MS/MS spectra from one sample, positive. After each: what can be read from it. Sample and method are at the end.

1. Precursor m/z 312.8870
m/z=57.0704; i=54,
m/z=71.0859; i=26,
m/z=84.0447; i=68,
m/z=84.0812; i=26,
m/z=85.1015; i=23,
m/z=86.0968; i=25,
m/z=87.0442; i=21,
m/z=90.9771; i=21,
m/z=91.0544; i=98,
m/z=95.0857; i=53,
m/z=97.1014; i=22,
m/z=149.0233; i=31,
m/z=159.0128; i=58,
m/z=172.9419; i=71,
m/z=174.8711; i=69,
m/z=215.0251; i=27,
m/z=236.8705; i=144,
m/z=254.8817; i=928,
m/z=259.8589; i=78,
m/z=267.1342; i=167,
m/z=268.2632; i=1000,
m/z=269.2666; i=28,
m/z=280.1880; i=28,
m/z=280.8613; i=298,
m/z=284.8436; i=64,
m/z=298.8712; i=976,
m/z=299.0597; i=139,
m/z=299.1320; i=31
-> Likely inorganic or metal-containing ion. A better scan would help confirm this. tR 294 s.

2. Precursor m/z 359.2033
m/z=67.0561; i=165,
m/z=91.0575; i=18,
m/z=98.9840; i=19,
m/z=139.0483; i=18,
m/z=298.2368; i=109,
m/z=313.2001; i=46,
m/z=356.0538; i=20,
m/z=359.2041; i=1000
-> Best ion formula, uncertain: C22H31O2S+. tR 397 s.

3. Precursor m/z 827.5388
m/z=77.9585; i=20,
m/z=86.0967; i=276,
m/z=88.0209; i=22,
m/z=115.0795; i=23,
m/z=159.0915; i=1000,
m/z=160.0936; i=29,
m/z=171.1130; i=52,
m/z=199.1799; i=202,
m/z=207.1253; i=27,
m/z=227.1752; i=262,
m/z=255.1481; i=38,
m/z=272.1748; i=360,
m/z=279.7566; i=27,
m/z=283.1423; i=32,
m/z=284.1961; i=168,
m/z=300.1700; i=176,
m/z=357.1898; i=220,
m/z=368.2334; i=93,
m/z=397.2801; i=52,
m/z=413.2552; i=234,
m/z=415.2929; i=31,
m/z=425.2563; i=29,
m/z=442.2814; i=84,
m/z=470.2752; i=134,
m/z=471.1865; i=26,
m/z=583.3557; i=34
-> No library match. No confident formula. Fragments with one fitting formula: 171.1130 C8H15N2O2+, 86.0967 C5H12N+. Often a marker: 86.0967 (leucine or isoleucine immonium); isomers are possible. tR 180 s.

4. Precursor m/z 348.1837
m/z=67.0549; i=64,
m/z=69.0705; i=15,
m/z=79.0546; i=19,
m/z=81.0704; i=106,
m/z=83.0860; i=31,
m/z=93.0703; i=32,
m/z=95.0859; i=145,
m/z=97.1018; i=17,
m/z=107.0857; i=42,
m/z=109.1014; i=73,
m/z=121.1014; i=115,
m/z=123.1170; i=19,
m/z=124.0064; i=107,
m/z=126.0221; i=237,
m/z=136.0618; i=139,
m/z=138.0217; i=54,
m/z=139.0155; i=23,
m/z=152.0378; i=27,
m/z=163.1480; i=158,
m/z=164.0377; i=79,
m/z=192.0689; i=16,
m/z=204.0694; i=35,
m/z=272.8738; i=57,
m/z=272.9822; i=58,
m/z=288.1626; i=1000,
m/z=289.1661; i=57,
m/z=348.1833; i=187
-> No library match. No confident formula. Mass differences fit C2H4O2 to 288.1626. Fragments with one fitting formula: 163.1480 C12H19+, 136.0618 C5H6N5+, 95.0859 C7H11+. tR 196 s.

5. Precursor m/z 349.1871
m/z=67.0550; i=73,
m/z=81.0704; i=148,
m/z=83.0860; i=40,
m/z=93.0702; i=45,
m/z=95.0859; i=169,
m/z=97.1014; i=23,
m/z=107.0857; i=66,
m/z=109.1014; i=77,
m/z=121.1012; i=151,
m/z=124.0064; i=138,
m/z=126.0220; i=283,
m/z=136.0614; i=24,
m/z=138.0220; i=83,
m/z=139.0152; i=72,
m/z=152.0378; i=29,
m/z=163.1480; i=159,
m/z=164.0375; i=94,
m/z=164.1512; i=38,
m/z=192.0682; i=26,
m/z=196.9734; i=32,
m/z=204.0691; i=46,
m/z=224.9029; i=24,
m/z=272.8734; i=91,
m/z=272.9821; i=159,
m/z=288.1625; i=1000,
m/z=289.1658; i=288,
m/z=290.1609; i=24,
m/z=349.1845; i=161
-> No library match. No confident formula. Fragments with one fitting formula: 121.1012 C9H13+, 95.0859 C7H11+, 81.0704 C6H9+. tR 191 s.

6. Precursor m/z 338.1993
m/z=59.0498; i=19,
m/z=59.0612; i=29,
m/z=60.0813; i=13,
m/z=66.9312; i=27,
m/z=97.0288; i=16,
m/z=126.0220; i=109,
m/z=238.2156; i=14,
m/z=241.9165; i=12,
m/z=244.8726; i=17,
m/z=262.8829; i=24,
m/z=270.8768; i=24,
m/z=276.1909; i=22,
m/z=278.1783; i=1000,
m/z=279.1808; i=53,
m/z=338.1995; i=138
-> Ion C15H32NO5S+, likely [M+H]+ of C15H31NO5S; structure open. A better scan would help confirm this. tR 242 s.

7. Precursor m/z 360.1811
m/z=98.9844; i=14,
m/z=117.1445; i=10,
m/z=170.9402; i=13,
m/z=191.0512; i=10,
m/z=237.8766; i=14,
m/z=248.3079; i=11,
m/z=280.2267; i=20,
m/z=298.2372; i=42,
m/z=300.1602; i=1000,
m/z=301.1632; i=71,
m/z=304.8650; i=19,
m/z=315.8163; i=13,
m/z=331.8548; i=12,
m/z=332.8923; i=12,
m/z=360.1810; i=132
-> Ion C15H31NNaO5S+, likely [M+Na]+ of C15H31NO5S; structure open. Another ion of the same compound would help confirm this. tR 240 s.

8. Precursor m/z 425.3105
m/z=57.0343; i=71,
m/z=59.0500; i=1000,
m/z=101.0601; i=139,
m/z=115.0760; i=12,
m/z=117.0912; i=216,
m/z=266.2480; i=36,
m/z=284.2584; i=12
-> Likely PPG (7), CC(O)COC(C)COC(C)COC(C)COC(C)COC(C)COC(C)CO (C21H44O8, [M+H]+). tR 391 s.
Possible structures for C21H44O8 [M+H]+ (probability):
- PPG (7), CC(O)COC(C)COC(C)COC(C)COC(C)COC(C)COC(C)CO, p=72%
- none of these, p=28%

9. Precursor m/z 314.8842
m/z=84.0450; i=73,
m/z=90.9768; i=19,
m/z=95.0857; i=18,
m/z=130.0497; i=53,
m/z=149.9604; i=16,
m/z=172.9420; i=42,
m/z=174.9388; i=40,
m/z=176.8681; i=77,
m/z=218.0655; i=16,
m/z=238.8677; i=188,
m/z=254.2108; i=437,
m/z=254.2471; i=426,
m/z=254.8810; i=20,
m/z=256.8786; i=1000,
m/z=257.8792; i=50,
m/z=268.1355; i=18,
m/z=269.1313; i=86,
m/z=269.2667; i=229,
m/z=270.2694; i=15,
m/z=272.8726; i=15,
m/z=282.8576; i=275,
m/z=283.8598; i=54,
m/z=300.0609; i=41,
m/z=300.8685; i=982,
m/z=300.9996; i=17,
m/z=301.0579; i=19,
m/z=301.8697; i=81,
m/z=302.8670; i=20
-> Likely inorganic or metal-containing ion. tR 359 s.

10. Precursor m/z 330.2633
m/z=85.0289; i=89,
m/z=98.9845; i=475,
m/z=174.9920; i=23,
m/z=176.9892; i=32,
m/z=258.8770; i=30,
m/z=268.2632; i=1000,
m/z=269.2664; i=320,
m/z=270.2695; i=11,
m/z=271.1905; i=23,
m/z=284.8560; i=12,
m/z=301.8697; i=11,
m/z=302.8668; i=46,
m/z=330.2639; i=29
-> Composition C18H36NO4+; not identified further. tR 217 s.

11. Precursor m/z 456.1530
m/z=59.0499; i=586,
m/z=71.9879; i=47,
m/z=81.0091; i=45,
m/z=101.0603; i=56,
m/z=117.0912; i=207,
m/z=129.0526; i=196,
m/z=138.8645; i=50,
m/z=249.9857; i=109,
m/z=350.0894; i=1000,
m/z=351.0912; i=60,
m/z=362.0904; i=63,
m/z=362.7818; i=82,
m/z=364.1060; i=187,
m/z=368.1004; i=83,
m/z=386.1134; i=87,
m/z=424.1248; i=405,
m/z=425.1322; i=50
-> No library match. No confident formula. Fragments with one fitting formula: 117.0912 C6H13O2+, 101.0603 C5H9O2+, 59.0499 C3H7O+. tR 180 s.

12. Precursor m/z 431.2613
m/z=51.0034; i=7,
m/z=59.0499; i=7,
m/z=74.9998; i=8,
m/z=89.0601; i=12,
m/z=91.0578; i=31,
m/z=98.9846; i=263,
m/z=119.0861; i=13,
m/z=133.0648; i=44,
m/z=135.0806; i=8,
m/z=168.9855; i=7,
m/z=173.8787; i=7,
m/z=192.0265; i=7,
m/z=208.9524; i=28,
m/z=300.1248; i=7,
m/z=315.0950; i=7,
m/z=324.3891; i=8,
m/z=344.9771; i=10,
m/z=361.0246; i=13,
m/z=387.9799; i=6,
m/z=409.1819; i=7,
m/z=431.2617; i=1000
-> Best ion formula, uncertain: C20H40NaO8+. Another ion of the same compound would help confirm this. tR 392 s.

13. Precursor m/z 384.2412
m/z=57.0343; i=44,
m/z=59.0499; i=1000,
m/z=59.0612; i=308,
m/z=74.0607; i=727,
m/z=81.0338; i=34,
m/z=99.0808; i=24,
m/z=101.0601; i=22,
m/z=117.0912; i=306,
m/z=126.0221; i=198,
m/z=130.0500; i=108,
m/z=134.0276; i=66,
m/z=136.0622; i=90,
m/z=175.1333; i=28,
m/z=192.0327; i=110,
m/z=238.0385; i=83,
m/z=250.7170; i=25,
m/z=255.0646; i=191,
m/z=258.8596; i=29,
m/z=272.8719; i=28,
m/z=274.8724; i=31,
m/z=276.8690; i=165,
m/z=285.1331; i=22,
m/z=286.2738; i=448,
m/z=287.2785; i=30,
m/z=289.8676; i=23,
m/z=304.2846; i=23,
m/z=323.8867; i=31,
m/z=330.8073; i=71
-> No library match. No confident formula. Fragments with one fitting formula: 130.0500 C5H8NO3+, 117.0912 C6H13O2+, 74.0607 C3H8NO+. tR 258 s.

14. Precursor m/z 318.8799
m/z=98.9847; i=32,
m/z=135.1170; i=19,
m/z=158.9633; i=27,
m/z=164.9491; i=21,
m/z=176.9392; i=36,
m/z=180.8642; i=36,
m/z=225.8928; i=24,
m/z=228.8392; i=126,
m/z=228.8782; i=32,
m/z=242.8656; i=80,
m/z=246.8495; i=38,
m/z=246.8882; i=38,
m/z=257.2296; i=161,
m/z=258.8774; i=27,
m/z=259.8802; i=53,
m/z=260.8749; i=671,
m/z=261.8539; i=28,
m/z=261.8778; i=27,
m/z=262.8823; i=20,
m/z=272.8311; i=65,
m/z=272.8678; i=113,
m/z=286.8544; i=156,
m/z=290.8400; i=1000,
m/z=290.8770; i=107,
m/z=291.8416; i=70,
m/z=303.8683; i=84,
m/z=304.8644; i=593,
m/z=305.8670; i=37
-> Likely inorganic or metal-containing ion. tR 388 s.

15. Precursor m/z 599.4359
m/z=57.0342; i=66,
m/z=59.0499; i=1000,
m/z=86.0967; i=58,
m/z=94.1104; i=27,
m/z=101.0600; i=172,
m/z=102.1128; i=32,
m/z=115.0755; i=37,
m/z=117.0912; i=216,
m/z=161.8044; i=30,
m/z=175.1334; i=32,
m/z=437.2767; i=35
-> [M+H]+ of C30H62O11; a weak lead is CC(O)COC(C)COC(C)COC(C)COC(C)COCC(C)OCC(C)OCC(C)OCC(C)OCC(C)O or something close to it. Likely class: Organooxygen compounds. tR 216 s.
Possible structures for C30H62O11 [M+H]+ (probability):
- PPG (10), CC(O)COC(C)COC(C)COC(C)COC(C)COC(C)COC(C)COC(C)COC(C)COC(C)CO, p=30%
- CC(O)COC(C)COC(C)COC(C)COC(C)COCC(C)OCC(C)OCC(C)OCC(C)OCC(C)O, p=13%
- none of these, p=57%

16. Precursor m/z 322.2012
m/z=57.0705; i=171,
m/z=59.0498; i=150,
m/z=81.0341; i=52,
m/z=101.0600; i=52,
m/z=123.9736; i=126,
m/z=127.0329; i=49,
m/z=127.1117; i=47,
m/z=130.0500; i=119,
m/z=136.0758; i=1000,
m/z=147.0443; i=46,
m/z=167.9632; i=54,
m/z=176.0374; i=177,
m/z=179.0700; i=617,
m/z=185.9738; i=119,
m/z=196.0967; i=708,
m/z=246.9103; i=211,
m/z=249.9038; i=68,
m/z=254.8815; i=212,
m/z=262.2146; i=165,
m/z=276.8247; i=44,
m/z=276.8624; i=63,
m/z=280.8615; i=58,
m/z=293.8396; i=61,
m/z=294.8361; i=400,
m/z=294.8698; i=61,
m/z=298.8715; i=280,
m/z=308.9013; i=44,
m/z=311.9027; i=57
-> [M+H]+ of C18H27NO4; a weak lead is methyl (2S)-3-(4-hydroxyphenyl)-2-(octanoylamino)propanoate, CCCCCCCC(=O)NC(Cc1ccc(O)cc1)C(=O)OC or something close to it. Likely class: Carboxylic acids and derivatives. tR 182 s.
Possible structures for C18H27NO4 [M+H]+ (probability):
- methyl (2S)-3-(4-hydroxyphenyl)-2-(octanoylamino)propanoate, CCCCCCCC(=O)NC(Cc1ccc(O)cc1)C(=O)OC, p=41%
- none of these, p=59%

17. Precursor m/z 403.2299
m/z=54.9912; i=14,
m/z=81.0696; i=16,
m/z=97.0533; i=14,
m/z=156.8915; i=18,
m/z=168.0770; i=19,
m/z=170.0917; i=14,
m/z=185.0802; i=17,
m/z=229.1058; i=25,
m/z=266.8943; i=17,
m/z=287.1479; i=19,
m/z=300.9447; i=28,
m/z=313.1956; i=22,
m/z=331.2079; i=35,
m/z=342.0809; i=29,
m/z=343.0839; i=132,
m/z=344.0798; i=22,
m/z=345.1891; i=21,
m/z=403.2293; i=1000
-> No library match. No confident formula. Fragments with one fitting formula: 168.0770 C7H10N3O2+, 81.0696 C6H9+. tR 194 s.

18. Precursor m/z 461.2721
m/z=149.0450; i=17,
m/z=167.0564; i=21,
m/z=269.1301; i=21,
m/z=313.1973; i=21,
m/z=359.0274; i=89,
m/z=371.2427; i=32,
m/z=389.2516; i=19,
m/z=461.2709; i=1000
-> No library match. No confident formula. Fragments with one fitting formula: 167.0564 C6H7N4O2+, 149.0450 C5H9O5+. tR 264 s.

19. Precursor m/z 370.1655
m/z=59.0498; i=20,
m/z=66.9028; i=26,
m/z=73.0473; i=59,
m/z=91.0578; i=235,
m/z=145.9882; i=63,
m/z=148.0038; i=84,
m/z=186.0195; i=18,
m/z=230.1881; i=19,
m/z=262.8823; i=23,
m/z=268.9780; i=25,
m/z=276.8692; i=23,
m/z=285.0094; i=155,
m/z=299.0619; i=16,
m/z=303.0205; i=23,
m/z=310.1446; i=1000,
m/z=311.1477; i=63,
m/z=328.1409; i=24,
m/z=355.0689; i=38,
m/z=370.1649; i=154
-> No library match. Tentative formulas, best first: C21H24NO5+ (score 0.15, explains 34%). Mass differences fit C2H4O2 to 310.1446. tR 186 s.

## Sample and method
Organism or sample type: Bathymodiolus gladius
Mass spectrometer: Q Exactive
Preparation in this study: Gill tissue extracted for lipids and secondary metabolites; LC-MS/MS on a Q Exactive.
Material: gill tissue
Dataset: Bathymodiolus comp
Tags: metabolomics
